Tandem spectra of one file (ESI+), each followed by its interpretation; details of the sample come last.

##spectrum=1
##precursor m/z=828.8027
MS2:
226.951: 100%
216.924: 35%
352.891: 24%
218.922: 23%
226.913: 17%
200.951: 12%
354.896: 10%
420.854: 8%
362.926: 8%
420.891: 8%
Reads as salt cluster ion (C11H11O22ClNa13+). A better scan would help confirm this. Retention time: 9.7 min.

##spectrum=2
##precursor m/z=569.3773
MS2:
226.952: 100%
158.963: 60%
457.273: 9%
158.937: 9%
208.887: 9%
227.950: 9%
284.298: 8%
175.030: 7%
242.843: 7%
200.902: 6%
Tentative composition C33H54NaO6+. This ion alone may not settle the call. Some main peaks are unassigned, so the spectrum may be mixed. Retention time: 9.4 min.

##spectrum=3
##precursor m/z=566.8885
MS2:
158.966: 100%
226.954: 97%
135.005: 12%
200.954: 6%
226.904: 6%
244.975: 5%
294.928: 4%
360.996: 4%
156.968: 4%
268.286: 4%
Reads as salt cluster ion (C8O8F12Na5+). Retention time: 9.7 min.

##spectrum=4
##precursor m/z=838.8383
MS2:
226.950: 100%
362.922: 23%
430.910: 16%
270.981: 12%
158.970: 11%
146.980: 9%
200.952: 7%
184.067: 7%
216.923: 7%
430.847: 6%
Reads as salt cluster ion (C12H8O20F6Na11+). A better scan would help confirm this. Retention time: 9.8 min.

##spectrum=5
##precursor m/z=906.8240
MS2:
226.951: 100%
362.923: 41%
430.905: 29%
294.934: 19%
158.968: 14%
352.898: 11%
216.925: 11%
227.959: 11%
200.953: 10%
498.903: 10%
Reads as salt cluster ion (C13H13O26Na14+). A better scan would help confirm this. Retention time: 9.8 min.

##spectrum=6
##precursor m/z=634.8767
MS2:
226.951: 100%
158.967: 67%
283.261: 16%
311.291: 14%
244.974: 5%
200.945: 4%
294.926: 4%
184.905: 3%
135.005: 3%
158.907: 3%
Reads as inorganic or metal-containing ion. Retention time: 9.8 min.

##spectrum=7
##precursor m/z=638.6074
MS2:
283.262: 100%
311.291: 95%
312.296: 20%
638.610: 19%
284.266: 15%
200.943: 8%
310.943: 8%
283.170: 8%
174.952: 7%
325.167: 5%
Tentative composition C40H80NO4+. A better scan would help confirm this. Some main peaks are unassigned, so the spectrum may be mixed. Retention time: 9.5 min.

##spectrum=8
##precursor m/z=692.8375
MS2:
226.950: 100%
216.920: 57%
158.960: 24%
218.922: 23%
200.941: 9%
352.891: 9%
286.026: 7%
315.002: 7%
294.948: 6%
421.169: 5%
Reads as inorganic or metal-containing ion. Retention time: 9.7 min.

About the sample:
MS platform: maXis
Method: positive mode LC-MS/MS, maXis
Run type: blank
Dataset: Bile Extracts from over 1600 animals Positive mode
